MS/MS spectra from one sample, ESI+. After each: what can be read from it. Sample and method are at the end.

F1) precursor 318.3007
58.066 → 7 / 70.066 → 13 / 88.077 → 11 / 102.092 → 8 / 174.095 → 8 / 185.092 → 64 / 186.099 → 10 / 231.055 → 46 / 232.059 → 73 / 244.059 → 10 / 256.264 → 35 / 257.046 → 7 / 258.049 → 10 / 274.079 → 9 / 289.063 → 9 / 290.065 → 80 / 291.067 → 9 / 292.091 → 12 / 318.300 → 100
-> Ion C18H40NO3+, likely [M+H]+ of C18H39NO3; structure open. RT = 0.6 min

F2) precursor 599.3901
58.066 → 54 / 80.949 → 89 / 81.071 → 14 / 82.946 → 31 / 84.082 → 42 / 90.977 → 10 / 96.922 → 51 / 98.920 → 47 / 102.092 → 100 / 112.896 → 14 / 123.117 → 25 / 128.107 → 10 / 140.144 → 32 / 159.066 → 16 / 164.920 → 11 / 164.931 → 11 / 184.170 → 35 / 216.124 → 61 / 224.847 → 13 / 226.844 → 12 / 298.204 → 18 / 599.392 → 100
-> Fragments with one fitting formula: 140.144 C9H18N+, 123.117 C9H15+, 102.092 C5H12NO+, 84.082 C5H10N+, 81.071 C6H9+, 58.066 C3H8N+. Often a marker: 84.082 (lysine or pipecolate immonium); isomers are possible. No formula scored well. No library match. RT = 0.8 min

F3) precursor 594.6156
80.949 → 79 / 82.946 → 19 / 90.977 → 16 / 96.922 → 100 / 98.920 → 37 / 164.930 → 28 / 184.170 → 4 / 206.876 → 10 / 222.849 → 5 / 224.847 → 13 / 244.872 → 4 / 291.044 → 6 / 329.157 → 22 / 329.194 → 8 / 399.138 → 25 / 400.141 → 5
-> Reads as inorganic or metal-containing ion. RT = 0.8 min

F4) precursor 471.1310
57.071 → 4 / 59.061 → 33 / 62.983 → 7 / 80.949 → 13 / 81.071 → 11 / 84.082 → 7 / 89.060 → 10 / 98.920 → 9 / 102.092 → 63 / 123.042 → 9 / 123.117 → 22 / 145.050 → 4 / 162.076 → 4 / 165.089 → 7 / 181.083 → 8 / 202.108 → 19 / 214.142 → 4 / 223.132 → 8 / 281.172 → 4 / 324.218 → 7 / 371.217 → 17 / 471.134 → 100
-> Fragments with one fitting formula: 123.117 C9H15+, 102.092 C5H12NO+, 89.060 C4H9O2+, 84.082 C5H10N+, 81.071 C6H9+, 59.061 C2H7N2+. Often a marker: 89.060 (polyethylene glycol unit); isomers are possible. No formula scored well. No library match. RT = 0.9 min

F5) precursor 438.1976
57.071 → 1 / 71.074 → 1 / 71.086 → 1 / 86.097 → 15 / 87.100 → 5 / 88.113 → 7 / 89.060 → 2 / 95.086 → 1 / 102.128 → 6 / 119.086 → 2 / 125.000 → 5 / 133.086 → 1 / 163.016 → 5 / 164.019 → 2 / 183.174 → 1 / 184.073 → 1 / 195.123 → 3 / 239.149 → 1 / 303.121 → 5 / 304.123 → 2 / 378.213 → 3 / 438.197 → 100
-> Fragments with one fitting formula: 119.086 C9H11+, 102.128 C6H16N+, 95.086 C7H11+, 89.060 C4H9O2+, 88.113 C5H14N+, 86.097 C5H12N+, 71.086 C5H11+, 57.071 C4H9+. Often a marker: 89.060 (polyethylene glycol unit); isomers are possible. No formula scored well. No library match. RT = 1.1 min

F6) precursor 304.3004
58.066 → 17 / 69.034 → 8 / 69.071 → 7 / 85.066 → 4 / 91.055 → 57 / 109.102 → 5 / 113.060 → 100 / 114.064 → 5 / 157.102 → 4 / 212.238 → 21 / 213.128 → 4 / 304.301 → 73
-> Composition C21H38N+; not identified further. RT = 1.1 min

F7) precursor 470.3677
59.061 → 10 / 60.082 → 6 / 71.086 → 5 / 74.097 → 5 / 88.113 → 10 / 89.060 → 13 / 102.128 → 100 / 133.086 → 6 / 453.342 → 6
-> Fragments with one fitting formula: 133.086 C6H13O3+, 102.128 C6H16N+, 89.060 C4H9O2+, 88.113 C5H14N+, 74.097 C4H12N+, 60.082 C3H10N+, 59.061 C2H7N2+. Candidate ion formulas, none certain: C27H52NO3S+ 0.37. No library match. RT = 1.2 min

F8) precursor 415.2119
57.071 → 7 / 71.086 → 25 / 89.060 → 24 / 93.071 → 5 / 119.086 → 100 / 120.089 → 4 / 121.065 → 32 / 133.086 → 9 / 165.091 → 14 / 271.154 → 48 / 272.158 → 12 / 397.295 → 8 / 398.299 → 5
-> Ion C24H31O6+, likely [M+H]+ of C24H30O6; structure open. This scan alone may not settle the call. RT = 1.5 min.
Peaks:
m/z 165.091 C10H13O2+
m/z 121.065 C8H9O+
m/z 119.086 C9H11+
m/z 93.071 C7H9+
m/z 71.086 C5H11+
m/z 57.071 C4H9+

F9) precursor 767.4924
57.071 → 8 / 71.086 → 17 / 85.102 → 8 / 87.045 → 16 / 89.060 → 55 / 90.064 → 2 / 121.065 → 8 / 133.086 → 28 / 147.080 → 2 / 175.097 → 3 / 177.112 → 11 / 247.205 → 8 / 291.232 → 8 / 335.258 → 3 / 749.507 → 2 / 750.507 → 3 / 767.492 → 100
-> Fragments with one fitting formula: 133.086 C6H13O3+, 89.060 C4H9O2+, 87.045 C4H7O2+, 85.102 C6H13+, 71.086 C5H11+, 57.071 C4H9+. Often a marker: 133.086 (polyethylene glycol unit), 89.060 (polyethylene glycol unit); isomers are possible. No formula scored well. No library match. RT = 1.7 min

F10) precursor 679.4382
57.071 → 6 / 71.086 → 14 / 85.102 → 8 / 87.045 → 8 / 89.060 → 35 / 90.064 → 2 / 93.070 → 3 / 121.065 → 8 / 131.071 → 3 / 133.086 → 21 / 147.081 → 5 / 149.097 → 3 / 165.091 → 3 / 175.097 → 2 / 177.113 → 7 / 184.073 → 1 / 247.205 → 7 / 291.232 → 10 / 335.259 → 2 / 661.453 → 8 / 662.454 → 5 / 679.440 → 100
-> Fragments with one fitting formula: 149.097 C10H13O+, 133.086 C6H13O3+, 131.071 C6H11O3+, 93.070 C7H9+, 89.060 C4H9O2+, 87.045 C4H7O2+, 85.102 C6H13+, 71.086 C5H11+, 57.071 C4H9+. Often a marker: 133.086 (polyethylene glycol unit), 89.060 (polyethylene glycol unit); isomers are possible. Candidate ion formulas, none certain: C36H64NaO10+ 0.09. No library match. RT = 1.8 min

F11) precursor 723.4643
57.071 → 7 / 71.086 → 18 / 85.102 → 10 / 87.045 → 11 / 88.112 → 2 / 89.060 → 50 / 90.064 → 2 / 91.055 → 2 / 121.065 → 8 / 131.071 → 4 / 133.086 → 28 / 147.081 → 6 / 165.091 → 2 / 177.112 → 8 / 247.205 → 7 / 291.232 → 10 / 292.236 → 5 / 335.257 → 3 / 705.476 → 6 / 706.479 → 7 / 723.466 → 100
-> Ion formula probably C35H72KO12+. This ion alone may not settle the call. RT = 1.8 min.
Peaks:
m/z 723.466 precursor
m/z 291.232 C19H31O2+
m/z 165.091 C10H13O2+
m/z 147.081 C10H11O+
m/z 133.086 C6H13O3+
m/z 131.071 C6H11O3+
m/z 121.065 C8H9O+
m/z 91.055 C7H7+
m/z 89.060 C4H9O2+
m/z 87.045 C4H7O2+
m/z 85.102 C6H13+
m/z 71.086 C5H11+
m/z 57.071 C4H9+

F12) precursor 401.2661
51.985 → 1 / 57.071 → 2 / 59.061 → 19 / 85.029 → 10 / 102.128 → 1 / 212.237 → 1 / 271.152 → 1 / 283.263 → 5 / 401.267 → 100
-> Fragments with one fitting formula: 102.128 C6H16N+, 85.029 C4H5O2+, 59.061 C2H7N2+, 57.071 C4H9+. Candidate ion formulas, none certain: C20H37N2O6+ 0.10. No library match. RT = 1.8 min

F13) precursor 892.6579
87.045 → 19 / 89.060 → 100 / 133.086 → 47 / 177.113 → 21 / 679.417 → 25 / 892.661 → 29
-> [M+NH4]+ of C44H90O16; a weak lead is CCCCCCCCCCCCCCOCCOCCOCCOCCOCCOCCOCCOCCOCCOCCOCCOCCOCCOCCOCCO or something close to it. RT = 2.0 min.
Peaks:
m/z 892.661 precursor
m/z 679.417 C30H63O16+
m/z 177.113 C8H17O4+
m/z 133.086 C6H13O3+
m/z 89.060 C4H9O2+
m/z 87.045 C4H7O2+
Structure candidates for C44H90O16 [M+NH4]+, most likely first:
CCCCCCCCCCCCCCOCCOCCOCCOCCOCCOCCOCCOCCOCCOCCOCCOCCOCCOCCOCCO, p=33%
other, p=67%

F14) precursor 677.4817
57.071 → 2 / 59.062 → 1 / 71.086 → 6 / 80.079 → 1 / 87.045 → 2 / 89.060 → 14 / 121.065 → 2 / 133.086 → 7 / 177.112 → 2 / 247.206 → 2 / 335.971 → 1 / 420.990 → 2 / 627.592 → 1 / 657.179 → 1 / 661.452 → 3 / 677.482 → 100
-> Ion C34H70NaO11+, likely [M+Na]+ of C34H70O11; structure open. This ion alone may not settle the call. RT = 2.1 min.
Peaks:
m/z 677.482 precursor
m/z 661.452 C33H66NaO11+ (loss of CH4)
m/z 177.112 C8H17O4+
m/z 133.086 C6H13O3+
m/z 121.065 C8H9O+
m/z 89.060 C4H9O2+
m/z 87.045 C4H7O2+
m/z 71.086 C5H11+
m/z 57.071 C4H9+

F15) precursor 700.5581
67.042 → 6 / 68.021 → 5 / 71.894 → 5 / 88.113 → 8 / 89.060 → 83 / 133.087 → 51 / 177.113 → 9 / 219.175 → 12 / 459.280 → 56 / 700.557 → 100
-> Ion C36H78NO11+, likely [M+NH4]+ of C36H74O11; structure open. RT = 2.1 min.
Peaks:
m/z 700.557 precursor
m/z 177.113 C8H17O4+
m/z 133.087 C6H13O3+
m/z 89.060 C4H9O2+
Structure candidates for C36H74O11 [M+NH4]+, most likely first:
CCCCCCCCCCCCCCCCOCCOCCOCCOCCOCCOCCOCCOCCOCCOCCO, p=43%
other, p=57%

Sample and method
Species: Homo sapiens
Study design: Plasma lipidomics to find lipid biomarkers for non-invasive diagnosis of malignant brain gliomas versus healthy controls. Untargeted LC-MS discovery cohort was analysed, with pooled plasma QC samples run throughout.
Sample: method: positive mode (ESI+); extract: chloroform/methanol (2:1); material: plasma
Dataset: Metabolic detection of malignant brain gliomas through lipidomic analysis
